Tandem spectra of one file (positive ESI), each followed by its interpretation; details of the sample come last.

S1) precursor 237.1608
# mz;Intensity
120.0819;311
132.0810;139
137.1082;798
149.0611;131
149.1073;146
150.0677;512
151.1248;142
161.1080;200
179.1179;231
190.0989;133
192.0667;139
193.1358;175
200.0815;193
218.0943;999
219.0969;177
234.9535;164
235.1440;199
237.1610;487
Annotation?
Low-mass fragments fit 151.1248 C9H15N2+, 137.1082 C8H13N2+, 120.0819 C8H10N+. RT = 0.7 min

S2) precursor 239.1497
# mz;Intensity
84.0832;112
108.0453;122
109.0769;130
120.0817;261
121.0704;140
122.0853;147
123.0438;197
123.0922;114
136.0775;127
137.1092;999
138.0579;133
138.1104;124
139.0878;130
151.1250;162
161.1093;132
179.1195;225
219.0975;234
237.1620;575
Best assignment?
Low-mass fragments fit 123.0922 C7H11N2+, 120.0817 C8H10N+, 109.0769 C6H9N2+. RT = 0.8 min

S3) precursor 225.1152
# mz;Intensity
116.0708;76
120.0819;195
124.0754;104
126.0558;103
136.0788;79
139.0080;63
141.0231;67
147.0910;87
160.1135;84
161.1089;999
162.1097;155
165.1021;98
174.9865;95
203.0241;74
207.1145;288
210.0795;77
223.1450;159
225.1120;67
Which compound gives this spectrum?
Candidate ion formulas, none certain: C13H13N4+ (score 0.14, explains 29%). Low-mass fragments fit 160.1135 C11H14N+, 120.0819 C8H10N+. RT = 0.8 min

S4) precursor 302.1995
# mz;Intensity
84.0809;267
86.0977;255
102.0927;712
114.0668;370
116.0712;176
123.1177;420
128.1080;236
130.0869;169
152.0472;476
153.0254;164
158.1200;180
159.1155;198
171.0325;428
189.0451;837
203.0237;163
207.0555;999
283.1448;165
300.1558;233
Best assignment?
Tentative composition C15H28NO5+. This scan alone may not settle the call. RT = 0.8 min

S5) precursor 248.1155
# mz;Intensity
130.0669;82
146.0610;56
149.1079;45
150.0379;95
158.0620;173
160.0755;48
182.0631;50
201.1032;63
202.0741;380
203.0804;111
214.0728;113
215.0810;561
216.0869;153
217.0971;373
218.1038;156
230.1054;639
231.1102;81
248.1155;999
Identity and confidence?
Likely formula C11H13N5O2 ([M+H]+, ion C11H14N5O2+). RT = 0.9 min.
Chance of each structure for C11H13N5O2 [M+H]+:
  0.17 CC(CO)c1cn2c3nc[nH]c3c(=O)n(C)c2n1 (in silico)
  0.83 none of these
Fragment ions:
  130.0669: C9H8N+
  146.0610: C9H8NO+
  149.1079: C9H13N2+ (C2HN3O2 lost)
  202.0741: C9H8N5O+ (C2H6O lost)
  214.0728: C10H8N5O+ (CH6O lost)
  215.0810: C10H9N5O+•
  217.0971: C10H11N5O+•
  218.1038: C10H12N5O+ (CH2O lost)
  230.1054: C11H12N5O+ (H2O lost)
  248.1155: C11H14N5O2+ (precursor)

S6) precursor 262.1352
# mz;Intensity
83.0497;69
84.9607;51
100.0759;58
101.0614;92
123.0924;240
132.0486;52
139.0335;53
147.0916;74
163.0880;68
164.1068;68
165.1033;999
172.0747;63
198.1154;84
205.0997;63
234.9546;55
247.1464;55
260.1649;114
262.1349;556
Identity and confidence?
Low-mass fragments fit 123.0924 C7H11N2+, 101.0614 C5H9O2+. RT = 0.9 min

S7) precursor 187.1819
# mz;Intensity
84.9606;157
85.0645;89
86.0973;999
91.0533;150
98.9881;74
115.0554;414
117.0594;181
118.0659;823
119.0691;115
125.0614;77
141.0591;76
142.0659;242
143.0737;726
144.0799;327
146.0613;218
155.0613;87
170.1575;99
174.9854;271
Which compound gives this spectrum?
The ion is C10H23N2O+. This scan alone may not settle the call. Much of the strong signal is not assigned to this ion. RT = 0.9 min

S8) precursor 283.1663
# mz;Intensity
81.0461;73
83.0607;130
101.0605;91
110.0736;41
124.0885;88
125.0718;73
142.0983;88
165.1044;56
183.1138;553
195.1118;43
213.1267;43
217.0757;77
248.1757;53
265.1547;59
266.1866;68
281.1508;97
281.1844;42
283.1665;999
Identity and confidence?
Candidate ion formulas, none certain: C14H23N2O4+ (score 0.67, explains 65%). The first would be C14H22N2O4 as [M+H]+. Assuming C14H23N2O4+: fragment formulas: 213.1267 C10H17N2O3+, 183.1138 C9H15N2O2+, 165.1044 C9H13N2O+, 125.0718 C6H9N2O+, 101.0605 C5H9O2+, 83.0607 C4H7N2+, 81.0461 C4H5N2+. Mass differences fit H2O to 265.1547. RT = 0.9 min

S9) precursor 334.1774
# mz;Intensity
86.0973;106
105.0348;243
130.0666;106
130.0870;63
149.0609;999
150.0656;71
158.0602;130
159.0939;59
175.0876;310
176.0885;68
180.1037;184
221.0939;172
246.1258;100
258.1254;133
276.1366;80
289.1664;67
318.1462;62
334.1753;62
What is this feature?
Candidate ion formulas, none certain: C17H24N3O4+ (score 0.17, explains 90%). Low-mass fragments fit 130.0666 C9H8N+, 86.0973 C5H12N+. RT = 1.0 min

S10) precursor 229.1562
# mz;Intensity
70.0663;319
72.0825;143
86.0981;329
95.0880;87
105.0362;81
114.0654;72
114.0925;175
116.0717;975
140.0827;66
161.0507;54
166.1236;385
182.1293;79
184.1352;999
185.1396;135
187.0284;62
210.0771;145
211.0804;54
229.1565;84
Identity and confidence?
Likely formula C11H20N2O3 ([M+H]+, ion C11H21N2O3+). Class: Carboxylic acids and derivatives. RT = 1.0 min.
Fragment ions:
  70.0663: C4H8N+
  72.0825: C4H10N+
  86.0981: C5H12N+
  114.0925: C6H12NO+
  116.0717: C5H10NO2+
  166.1236: C10H16NO+ (CH5NO2 lost)
  184.1352: C10H18NO2+ (CH3NO lost)
  229.1565: C11H21N2O3+ (precursor)

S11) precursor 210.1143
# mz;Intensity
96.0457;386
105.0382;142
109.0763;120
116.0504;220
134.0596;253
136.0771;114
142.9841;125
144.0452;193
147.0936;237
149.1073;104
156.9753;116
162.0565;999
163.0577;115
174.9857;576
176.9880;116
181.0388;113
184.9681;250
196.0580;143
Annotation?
Likely formula C11H15NO3 ([M+H]+, ion C11H16NO3+). RT = 1.3 min

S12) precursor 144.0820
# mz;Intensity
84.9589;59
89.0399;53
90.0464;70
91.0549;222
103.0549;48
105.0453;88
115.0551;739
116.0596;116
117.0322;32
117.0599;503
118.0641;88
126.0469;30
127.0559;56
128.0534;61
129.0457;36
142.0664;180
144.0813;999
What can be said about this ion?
The ion is C10H10N+. RT = 1.3 min

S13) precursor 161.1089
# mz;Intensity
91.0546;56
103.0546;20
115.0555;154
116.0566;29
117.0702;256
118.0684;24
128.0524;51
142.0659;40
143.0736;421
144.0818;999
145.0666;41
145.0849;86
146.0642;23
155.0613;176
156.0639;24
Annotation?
Likely Tryptamine, NCCc1c[nH]c2ccccc12 (C10H12N2, [M+H]+). Class: Indoles and derivatives. RT = 1.3 min.
Chance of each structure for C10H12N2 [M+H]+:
  0.83 Tryptamine, NCCc1c[nH]c2ccccc12
  0.17 none of these
Fragment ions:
  91.0546: C7H7+ (C3H6N2 lost)
  115.0555: C9H7+ (CH6N2 lost)
  117.0702: C9H9+ (CH4N2 lost)
  143.0736: C10H9N+•
  144.0818: C10H10N+ (NH3 lost)

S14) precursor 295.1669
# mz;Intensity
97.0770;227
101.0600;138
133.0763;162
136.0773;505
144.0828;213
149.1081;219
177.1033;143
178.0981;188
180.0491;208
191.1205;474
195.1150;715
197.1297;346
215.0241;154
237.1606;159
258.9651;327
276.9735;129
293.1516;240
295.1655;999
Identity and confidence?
Tentative composition C15H23N2O4+. RT = 1.4 min.
Fragment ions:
  97.0770: C5H9N2+
  101.0600: C5H9O2+
  133.0763: C8H9N2+
  136.0773: C8H10NO+
  144.0828: C10H10N+
  149.1081: C9H13N2+
  177.1033: C10H13N2O+
  191.1205: C11H15N2O+
  195.1150: C10H15N2O2+
  197.1297: C10H17N2O2+ (C5H6O2 lost)
  237.1606: C13H21N2O2+ (C2H2O2 lost)
  295.1655: C15H23N2O4+ (precursor)

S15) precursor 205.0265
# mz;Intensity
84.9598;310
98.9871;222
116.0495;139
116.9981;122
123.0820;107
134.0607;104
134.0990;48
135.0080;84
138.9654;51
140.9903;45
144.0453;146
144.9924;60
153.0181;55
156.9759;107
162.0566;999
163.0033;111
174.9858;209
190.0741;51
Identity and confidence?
Likely calcium adduct ion: CaC5H11NO5+. RT = 1.6 min

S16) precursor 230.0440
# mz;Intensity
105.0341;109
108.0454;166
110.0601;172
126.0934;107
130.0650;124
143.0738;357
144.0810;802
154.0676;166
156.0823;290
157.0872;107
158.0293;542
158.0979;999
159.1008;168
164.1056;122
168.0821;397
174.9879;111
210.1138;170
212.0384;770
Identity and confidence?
Not annotated. RT = 1.6 min

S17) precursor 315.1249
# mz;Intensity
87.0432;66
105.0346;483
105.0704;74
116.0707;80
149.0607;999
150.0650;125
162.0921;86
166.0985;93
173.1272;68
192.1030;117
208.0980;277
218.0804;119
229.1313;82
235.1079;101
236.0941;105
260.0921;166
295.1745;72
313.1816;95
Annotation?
[M+H]+ of C18H18O5; best candidate, uncertain: Diethylene glycol dibenzoate, O=C(OCCOCCOC(=O)c1ccccc1)c1ccccc1. RT = 1.6 min.
Chance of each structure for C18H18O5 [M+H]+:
  0.65 Diethylene glycol dibenzoate, O=C(OCCOCCOC(=O)c1ccccc1)c1ccccc1
  0.35 none of these
Fragment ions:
  105.0346: C7H5O+
  105.0704: C8H9+
  149.0607: C9H9O2+

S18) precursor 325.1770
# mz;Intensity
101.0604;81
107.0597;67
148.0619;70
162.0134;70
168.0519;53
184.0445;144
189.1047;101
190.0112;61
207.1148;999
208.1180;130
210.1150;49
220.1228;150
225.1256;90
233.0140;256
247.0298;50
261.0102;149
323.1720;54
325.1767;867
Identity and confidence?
Candidate ion formulas, none certain: C16H25N2O5+ (score 0.53, explains 53%). The first would be C16H24N2O5 as [M+H]+. Assuming C16H25N2O5+: peaks explained: 225.1256 C11H17N2O3+, 210.1150 C11H16NO3+, 207.1148 C11H15N2O2+, 189.1047 C11H13N2O+, 148.0619 C5H10NO4+, 101.0604 C5H9O2+. RT = 1.7 min

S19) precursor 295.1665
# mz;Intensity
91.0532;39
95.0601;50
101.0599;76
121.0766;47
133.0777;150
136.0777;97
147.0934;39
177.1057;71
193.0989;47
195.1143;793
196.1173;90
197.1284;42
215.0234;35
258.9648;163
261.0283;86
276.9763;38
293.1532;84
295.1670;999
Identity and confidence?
Candidate ion formulas, none certain: C15H23N2O4+ (score 0.69, explains 60%). The first would be C15H22N2O4 as [M+H]+. Assuming C15H23N2O4+: assigned ions: 195.1143 C10H15N2O2+, 193.0989 C10H13N2O2+, 147.0934 C9H11N2+, 136.0777 C8H10NO+, 133.0777 C8H9N2+, 121.0766 C7H9N2+, 101.0599 C5H9O2+, 95.0601 C5H7N2+. RT = 1.8 min

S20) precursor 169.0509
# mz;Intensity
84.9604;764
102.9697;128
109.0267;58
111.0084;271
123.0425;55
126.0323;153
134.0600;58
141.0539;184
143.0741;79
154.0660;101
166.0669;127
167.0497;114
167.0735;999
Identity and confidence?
The ion is C8H9O4+. This scan alone may not settle the call. Much of the strong signal is not assigned to this ion. RT = 1.9 min

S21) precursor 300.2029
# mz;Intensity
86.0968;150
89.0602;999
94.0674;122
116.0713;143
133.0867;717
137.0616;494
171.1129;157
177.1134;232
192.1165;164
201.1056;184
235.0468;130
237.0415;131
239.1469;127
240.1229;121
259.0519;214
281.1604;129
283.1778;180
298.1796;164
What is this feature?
[M+NH4]+ of C12H26O7; best candidate, uncertain: Hexaethylene glycol, OCCOCCOCCOCCOCCOCCO. This scan alone may not settle the call. RT = 1.9 min.
Chance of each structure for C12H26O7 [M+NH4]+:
  0.64 Hexaethylene glycol, OCCOCCOCCOCCOCCOCCO
  0.36 none of these
Fragment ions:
  89.0602: C4H9O2+
  133.0867: C6H13O3+
  137.0616: C8H9O2+
  283.1778: C12H27O7+ (NH3 lost)

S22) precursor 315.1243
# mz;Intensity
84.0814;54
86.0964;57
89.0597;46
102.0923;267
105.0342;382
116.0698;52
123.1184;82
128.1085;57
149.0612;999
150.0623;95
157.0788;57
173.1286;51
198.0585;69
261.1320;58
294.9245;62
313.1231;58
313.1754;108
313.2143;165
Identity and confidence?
Likely Diethylene glycol dibenzoate, O=C(OCCOCCOC(=O)c1ccccc1)c1ccccc1 (C18H18O5, [M+H]+). RT = 2.2 min.
Chance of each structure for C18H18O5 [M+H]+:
  0.79 Diethylene glycol dibenzoate, O=C(OCCOCCOC(=O)c1ccccc1)c1ccccc1
  0.21 none of these
Fragment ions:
  105.0342: C7H5O+ benzoyl
  149.0612: C9H9O2+

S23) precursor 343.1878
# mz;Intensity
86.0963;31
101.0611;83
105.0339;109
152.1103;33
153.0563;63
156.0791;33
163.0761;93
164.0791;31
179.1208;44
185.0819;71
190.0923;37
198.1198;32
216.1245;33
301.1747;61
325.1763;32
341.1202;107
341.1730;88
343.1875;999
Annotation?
Tentative composition C16H27N2O6+. This scan alone may not settle the call. RT = 2.2 min.
Fragment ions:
  86.0963: C5H12N+
  101.0611: C5H9O2+
  105.0339: C7H5O+
  153.0563: C8H9O3+
  163.0761: C10H11O2+
  185.0819: C9H13O4+
  216.1245: C10H18NO4+
  325.1763: C16H25N2O5+ (H2O lost)
  343.1875: C16H27N2O6+ (precursor)

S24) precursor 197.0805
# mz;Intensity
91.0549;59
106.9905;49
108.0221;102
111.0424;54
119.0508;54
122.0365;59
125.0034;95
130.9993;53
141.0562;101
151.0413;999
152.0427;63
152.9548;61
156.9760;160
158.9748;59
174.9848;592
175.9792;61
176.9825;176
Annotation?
Tentative composition C10H13O4+. RT = 2.2 min.
Chance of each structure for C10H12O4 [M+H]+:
  0.29 Ethyl vanillate, CCOC(=O)c1ccc(O)c(OC)c1
  0.71 none of these
Fragment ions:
  91.0549: C7H7+
  108.0221: C6H4O2+•
  119.0508: C8H7O+ (C2H6O3 lost)
  141.0562: C7H9O3+ (C3H4O lost)
  151.0413: C8H7O3+ (C2H6O lost)

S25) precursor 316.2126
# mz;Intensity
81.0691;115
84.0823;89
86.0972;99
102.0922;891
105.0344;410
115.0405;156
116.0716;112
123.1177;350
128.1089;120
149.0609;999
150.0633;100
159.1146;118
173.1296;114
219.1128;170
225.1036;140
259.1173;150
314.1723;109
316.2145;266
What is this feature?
Tentative composition C16H30NO5+. This scan alone may not settle the call. RT = 2.2 min.
Fragment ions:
  84.0823: C5H10N+
  86.0972: C5H12N+
  102.0922: C5H12NO+
  105.0344: C7H5O+
  115.0405: C5H7O3+
  116.0716: C5H10NO2+
  123.1177: C9H15+
  128.1089: C7H14NO+
  149.0609: C9H9O2+
  316.2145: C16H30NO5+ (precursor)

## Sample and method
Organism or sample type: Homo sapiens
MS platform: impact
Sample metadata: material: Stool; method: C18 RP-UHPLC, positive mode, Bruker Maxis Impact
Study: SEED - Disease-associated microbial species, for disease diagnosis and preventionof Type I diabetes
